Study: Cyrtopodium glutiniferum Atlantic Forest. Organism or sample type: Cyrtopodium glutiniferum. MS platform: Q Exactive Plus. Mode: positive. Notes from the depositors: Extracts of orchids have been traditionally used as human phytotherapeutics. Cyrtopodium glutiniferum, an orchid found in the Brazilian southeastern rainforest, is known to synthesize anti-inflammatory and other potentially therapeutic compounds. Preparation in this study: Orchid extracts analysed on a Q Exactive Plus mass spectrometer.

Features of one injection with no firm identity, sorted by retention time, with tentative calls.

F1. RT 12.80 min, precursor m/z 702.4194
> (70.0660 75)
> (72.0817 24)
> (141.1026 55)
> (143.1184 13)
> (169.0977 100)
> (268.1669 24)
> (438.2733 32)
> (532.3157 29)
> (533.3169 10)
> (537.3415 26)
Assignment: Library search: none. Formula: undetermined. Small ions: 169.0977 C8H13N2O2+, 143.1184 C7H15N2O+, 141.1026 C7H13N2O+, 70.0660 C4H8N+. Commonly read as 70.0660 (proline immonium), though other structures fit.

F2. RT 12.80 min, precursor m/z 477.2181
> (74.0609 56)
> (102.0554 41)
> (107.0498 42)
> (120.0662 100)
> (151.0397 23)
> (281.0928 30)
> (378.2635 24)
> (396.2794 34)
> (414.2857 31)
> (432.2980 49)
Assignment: Ion C31H29N2O3+, likely [M+H]+ of C31H28N2O3; structure open. This scan alone may not settle the call.
Assigned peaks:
  281.0928: C16H13N2O3+ loss of C15H16
  151.0397: C8H7O3+
  120.0662: C4H10NO3+
  107.0498: C7H7O+
  102.0554: C4H8NO2+
  74.0609: C3H8NO+

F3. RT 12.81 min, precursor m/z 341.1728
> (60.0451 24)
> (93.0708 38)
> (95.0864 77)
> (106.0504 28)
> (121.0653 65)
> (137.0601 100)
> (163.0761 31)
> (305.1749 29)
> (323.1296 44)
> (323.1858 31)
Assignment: Ion formula probably C16H30KO5+. This ion alone may not settle the call.
Assigned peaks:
  163.0761: C10H11O2+ loss of C6H19KO3
  137.0601: C8H9O2+
  121.0653: C8H9O+
  95.0864: C7H11+
  93.0708: C7H9+

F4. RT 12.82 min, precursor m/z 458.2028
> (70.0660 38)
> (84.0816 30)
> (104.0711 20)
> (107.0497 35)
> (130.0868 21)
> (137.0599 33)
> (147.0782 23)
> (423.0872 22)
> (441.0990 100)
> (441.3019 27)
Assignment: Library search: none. Formula: undetermined. Small ions: 130.0868 C6H12NO2+, 107.0497 C7H7O+, 104.0711 C4H10NO2+, 84.0816 C5H10N+. Commonly read as 84.0816 (lysine or pipecolate immonium), though other structures fit.

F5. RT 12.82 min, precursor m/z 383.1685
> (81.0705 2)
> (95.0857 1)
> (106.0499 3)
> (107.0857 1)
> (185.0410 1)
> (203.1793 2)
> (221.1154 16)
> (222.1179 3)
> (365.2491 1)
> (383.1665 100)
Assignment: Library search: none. Formula: undetermined. Precursor loses C6H10O5 to 221.1154. Small ions: 107.0857 C8H11+, 95.0857 C7H11+, 81.0705 C6H9+.

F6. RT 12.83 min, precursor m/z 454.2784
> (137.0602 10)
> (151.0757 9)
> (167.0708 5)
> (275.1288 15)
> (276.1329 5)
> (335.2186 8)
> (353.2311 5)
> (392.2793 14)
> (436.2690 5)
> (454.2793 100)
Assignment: Ion C22H41NNaO7+, likely [M+Na]+ of C22H41NO7; structure open.
Assigned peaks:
  454.2793: C22H41NNaO7+ (precursor)
  436.2690: C22H39NNaO6+ loss of H2O
  392.2793: C21H39NNaO4+ loss of CH2O3
  353.2311: C18H34NaO5+ loss of C4H7NO2
  167.0708: C9H11O3+
  151.0757: C9H11O2+
  137.0602: C8H9O2+

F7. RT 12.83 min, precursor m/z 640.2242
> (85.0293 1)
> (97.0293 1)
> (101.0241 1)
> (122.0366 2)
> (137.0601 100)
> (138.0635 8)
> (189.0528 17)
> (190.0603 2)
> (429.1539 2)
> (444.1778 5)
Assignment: Ion C29H38NO15+, likely [M+NH4]+ of C29H34O15; structure open. This ion alone may not settle the call.
Assigned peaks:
  137.0601: C8H9O2+

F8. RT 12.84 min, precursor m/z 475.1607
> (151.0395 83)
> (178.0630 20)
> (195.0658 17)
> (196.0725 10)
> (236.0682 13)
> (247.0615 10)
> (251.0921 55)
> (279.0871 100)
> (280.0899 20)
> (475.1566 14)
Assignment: Ion formula probably C24H27O10+.
Assigned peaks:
  279.0871: C14H15O6+ loss of C10H12O4
  251.0921: C13H15O5+
  247.0615: C13H11O5+
  195.0658: C10H11O4+
  178.0630: C10H10O3+•
  151.0395: C8H7O3+

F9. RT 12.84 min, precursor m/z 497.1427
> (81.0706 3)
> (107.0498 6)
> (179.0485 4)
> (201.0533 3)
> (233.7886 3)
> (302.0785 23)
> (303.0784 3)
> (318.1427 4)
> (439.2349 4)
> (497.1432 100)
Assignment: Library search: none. Formula: undetermined. Small ions: 107.0498 C7H7O+, 81.0706 C6H9+.

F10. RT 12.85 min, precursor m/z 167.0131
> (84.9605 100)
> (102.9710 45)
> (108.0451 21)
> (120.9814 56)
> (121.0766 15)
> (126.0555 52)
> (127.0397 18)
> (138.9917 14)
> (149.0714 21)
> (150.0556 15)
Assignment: Reads as calcium adduct ion (CaC5H7N2O2+).

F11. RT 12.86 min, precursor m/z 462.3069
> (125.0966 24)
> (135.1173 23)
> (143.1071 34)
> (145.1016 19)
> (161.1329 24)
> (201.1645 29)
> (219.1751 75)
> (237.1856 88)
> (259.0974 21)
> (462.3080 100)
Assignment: Ion formula probably C23H44NO8+. The call may need more than this one scan.
Assigned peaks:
  462.3080: C23H44NO8+ (precursor)
  237.1856: C15H25O2+
  219.1751: C15H23O+
  201.1645: C15H21+
  161.1329: C12H17+
  145.1016: C11H13+
  143.1071: C8H15O2+
  135.1173: C10H15+
  125.0966: C8H13O+

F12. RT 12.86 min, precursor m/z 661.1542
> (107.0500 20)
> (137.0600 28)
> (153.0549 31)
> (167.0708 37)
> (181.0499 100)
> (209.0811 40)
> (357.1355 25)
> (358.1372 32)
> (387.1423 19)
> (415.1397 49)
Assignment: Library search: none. Formula: undetermined. Small ions: 107.0500 C7H7O+.

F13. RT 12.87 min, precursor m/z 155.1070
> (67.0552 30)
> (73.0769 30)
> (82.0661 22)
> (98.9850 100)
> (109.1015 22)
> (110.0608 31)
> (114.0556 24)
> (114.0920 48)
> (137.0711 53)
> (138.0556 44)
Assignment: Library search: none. Formula: undetermined. Precursor loses CH2O2 to 109.1015. Small ions: 114.0920 C6H12NO+, 110.0608 C6H8NO+, 109.1015 C8H13+.

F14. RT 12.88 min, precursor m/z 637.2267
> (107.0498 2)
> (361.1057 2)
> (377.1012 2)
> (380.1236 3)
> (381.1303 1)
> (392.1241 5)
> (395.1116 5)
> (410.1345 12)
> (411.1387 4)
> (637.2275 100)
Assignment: Ion C32H38NaO12+, likely [M+Na]+ of C32H38O12; structure open.

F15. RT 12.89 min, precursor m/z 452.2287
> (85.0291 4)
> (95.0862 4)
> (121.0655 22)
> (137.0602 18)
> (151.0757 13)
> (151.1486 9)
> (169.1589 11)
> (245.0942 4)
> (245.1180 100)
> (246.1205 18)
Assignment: Ion C23H34NO8+, likely [M+NH4]+ of C23H30O8; structure open.
Assigned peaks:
  245.1180: C15H17O3+
  169.1589: C11H21O+
  151.1486: C11H19+
  151.0757: C9H11O2+
  137.0602: C8H9O2+
  121.0655: C8H9O+
  95.0862: C7H11+
  85.0291: C4H5O2+

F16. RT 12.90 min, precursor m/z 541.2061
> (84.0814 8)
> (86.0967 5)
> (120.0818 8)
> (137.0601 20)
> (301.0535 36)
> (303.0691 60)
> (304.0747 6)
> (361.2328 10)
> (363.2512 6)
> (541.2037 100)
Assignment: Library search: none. Formula: undetermined. Small ions: 120.0818 C8H10N+, 86.0967 C5H12N+, 84.0814 C5H10N+.

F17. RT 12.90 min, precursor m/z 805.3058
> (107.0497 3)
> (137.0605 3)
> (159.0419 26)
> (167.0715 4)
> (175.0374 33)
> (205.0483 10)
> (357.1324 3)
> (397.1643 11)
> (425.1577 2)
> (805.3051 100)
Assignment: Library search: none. Formula: undetermined. Small ions: 167.0715 C9H11O3+, 137.0605 C8H9O2+, 107.0497 C7H7O+.

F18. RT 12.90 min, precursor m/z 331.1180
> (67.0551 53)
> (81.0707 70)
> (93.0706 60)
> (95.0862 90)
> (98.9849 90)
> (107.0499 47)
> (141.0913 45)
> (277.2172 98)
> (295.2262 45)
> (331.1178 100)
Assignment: Ion formula probably C18H19O6+. This ion alone may not settle the call.
Assigned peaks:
  331.1178: C18H19O6+ (precursor)
  141.0913: C8H13O2+ loss of C10H6O4
  107.0499: C7H7O+
  95.0862: C7H11+
  93.0706: C7H9+
  81.0707: C6H9+
  67.0551: C5H7+

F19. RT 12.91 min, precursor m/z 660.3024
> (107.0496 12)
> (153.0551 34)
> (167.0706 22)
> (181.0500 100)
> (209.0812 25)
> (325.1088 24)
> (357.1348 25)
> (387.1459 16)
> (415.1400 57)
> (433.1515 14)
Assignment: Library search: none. Formula: undetermined. Small ions: 153.0551 C8H9O3+, 107.0496 C7H7O+.

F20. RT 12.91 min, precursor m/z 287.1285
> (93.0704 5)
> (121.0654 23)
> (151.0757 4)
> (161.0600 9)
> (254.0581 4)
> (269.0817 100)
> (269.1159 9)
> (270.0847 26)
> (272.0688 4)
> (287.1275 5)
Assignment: The ion is C17H19O4+. This ion alone may not settle the call. Much of the strong signal is not assigned to this ion.

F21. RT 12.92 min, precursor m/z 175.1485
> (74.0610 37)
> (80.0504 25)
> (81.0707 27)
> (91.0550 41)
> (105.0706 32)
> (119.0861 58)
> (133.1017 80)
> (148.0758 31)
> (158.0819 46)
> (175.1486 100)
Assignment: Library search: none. Formula: undetermined. Precursor loses C3H6 to 133.1017, C4H8 to 119.0861. Small ions: 133.1017 C10H13+, 119.0861 C9H11+, 105.0706 C8H9+, 91.0550 C7H7+, 81.0707 C6H9+. Commonly read as 91.0550 (benzyl or tropylium), though other structures fit.

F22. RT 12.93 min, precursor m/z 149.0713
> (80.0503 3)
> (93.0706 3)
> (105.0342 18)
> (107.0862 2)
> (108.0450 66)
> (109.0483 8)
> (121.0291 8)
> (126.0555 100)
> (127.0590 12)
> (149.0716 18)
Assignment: Ion formula probably C8H9N2O+.

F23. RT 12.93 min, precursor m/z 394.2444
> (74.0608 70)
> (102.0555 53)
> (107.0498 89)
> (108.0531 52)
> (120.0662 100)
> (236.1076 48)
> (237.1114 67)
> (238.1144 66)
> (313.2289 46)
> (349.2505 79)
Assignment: Ion formula probably C18H36NO8+. The call may need more than this one scan.
Assigned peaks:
  107.0498: C7H7O+

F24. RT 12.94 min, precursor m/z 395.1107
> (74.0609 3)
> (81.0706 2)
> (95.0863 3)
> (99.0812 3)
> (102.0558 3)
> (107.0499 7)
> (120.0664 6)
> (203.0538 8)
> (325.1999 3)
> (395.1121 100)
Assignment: Ion formula probably C20H20NaO7+.
Assigned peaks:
  395.1121: C20H20NaO7+ (precursor)
  203.0538: C6H12NaO6+ loss of C14H8O
  107.0499: C7H7O+
  99.0812: C6H11O+
  95.0863: C7H11+
  81.0706: C6H9+

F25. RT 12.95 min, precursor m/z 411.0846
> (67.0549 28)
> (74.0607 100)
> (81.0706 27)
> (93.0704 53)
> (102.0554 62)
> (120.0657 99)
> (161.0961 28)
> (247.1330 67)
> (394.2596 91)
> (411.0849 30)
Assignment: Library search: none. Formula: undetermined. Small ions: 120.0657 C4H10NO3+, 102.0554 C4H8NO2+, 93.0704 C7H9+, 81.0706 C6H9+, 74.0607 C3H8NO+, 67.0549 C5H7+.

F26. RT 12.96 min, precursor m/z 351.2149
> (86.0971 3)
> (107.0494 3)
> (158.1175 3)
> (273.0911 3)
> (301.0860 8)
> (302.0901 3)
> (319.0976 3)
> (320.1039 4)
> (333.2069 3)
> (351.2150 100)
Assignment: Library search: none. Formula: undetermined. Small ions: 107.0494 C7H7O+, 86.0971 C5H12N+. Commonly read as 86.0971 (leucine or isoleucine immonium), though other structures fit.

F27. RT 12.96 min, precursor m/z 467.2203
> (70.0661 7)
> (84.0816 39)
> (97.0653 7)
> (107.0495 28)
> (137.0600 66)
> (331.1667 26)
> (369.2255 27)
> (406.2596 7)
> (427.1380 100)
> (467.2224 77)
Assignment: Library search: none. Formula: undetermined. Small ions: 107.0495 C7H7O+, 97.0653 C6H9O+, 84.0816 C5H10N+. Commonly read as 84.0816 (lysine or pipecolate immonium), though other structures fit.

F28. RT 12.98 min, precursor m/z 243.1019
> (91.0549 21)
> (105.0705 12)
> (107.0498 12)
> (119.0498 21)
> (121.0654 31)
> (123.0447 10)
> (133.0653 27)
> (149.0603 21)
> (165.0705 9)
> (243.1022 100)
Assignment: [M+H]+ of C15H14O3; probably Pinostilbene, COc1cc(O)cc(C=Cc2ccc(O)cc2)c1 or a near isomer. Likely class: Stilbenes.
Assigned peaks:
  243.1022: C15H15O3+ (precursor)
  165.0705: C13H9+ loss of C2H6O3
  149.0603: C9H9O2+ loss of C6H6O
  133.0653: C9H9O+ loss of C6H6O2
  123.0447: C7H7O2+ loss of C8H8O
  121.0654: C8H9O+ loss of C7H6O2
  119.0498: C8H7O+ loss of C7H8O2
  107.0498: C7H7O+ loss of C8H8O2
  105.0705: C8H9+ loss of C7H6O3
  91.0549: C7H7+ loss of C8H8O3
Structure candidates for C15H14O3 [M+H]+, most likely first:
  Pinostilbene, COc1cc(O)cc(C=Cc2ccc(O)cc2)c1, p=0.22
  3-[2-(2-hydroxyphenyl)ethenyl]-5-methoxyphenol, COc1cc(O)cc(C=Cc2ccccc2O)c1, p=0.11
  Desoxyrhapontigenin, COc1ccc(C=Cc2cc(O)cc(O)c2)cc1, p=0.05
  3-[(E)-2-(3-hydroxyphenyl)ethenyl]-5-methoxyphenol, COc1cc(O)cc(C=Cc2cccc(O)c2)c1, p=0.03
  not listed, p=0.59

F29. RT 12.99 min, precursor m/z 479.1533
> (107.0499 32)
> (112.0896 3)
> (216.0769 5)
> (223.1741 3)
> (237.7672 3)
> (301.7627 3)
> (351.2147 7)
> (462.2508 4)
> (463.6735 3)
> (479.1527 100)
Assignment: Ion formula probably C21H28NaO11+.
Assigned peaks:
  479.1527: C21H28NaO11+ (precursor)
  216.0769: C11H13NaO3+•
  107.0499: C7H7O+

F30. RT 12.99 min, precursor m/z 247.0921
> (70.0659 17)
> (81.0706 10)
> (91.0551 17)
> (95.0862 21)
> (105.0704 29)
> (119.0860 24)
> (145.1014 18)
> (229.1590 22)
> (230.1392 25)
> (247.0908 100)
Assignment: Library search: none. Formula: undetermined. Small ions: 119.0860 C9H11+, 105.0704 C8H9+, 95.0862 C7H11+, 91.0551 C7H7+, 81.0706 C6H9+, 70.0659 C4H8N+. Commonly read as 91.0551 (benzyl or tropylium), 70.0659 (proline immonium), though other structures fit.

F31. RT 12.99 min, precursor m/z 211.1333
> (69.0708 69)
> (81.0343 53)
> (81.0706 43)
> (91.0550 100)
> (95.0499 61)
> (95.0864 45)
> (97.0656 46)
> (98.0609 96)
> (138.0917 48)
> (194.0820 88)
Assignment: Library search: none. Formula: undetermined. Small ions: 138.0917 C8H12NO+, 97.0656 C6H9O+, 95.0864 C7H11+, 95.0499 C6H7O+, 91.0550 C7H7+, 81.0706 C6H9+, 81.0343 C5H5O+. Commonly read as 91.0550 (benzyl or tropylium), though other structures fit.

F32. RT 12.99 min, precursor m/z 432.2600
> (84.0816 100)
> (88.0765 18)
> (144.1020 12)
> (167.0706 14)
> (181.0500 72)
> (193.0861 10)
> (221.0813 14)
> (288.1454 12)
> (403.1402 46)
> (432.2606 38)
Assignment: Ion formula probably C21H38NO8+. The call may need more than this one scan.
Assigned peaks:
  432.2606: C21H38NO8+ (precursor)
  288.1454: C13H22NO6+ loss of C8H16O2
  221.0813: C12H13O4+
  193.0861: C11H13O3+
  181.0500: C9H9O4+
  167.0706: C9H11O3+

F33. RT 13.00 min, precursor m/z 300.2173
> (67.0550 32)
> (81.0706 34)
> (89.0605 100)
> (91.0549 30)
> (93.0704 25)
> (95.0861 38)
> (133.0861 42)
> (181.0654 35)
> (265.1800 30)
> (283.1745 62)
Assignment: Ion C16H30NO4+, likely [M+NH4]+ of C16H26O4; structure open.
Assigned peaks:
  95.0861: C7H11+
  93.0704: C7H9+
  91.0549: C7H7+
  81.0706: C6H9+
  67.0550: C5H7+

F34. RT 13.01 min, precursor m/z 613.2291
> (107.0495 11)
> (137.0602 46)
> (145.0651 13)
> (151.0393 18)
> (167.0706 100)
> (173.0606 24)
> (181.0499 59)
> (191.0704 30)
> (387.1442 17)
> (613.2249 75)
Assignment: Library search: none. Formula: undetermined. Small ions: 151.0393 C8H7O3+, 145.0651 C10H9O+, 107.0495 C7H7O+.
